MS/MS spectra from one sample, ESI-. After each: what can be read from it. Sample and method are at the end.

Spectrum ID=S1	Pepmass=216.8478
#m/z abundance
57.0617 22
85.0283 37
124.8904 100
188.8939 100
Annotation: Likely inorganic or metal-containing ion. RT = 185 s Collision energy 30.

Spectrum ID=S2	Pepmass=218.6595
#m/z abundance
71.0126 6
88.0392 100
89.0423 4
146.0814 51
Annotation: Unknown. RT = 196 s Collision energy 30.

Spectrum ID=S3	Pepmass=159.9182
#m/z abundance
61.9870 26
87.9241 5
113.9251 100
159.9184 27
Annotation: Likely inorganic or metal-containing ion. RT = 214 s Collision energy 30.

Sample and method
Sample origin: Arabidopsis thaliana
Acquired on: Thermo Q Exactive HF hybrid Orbitrap
Material: plant tissue
Method: HILIC amide, negative mode
Study: Arabidopsis Nit1 knockout metabolomics
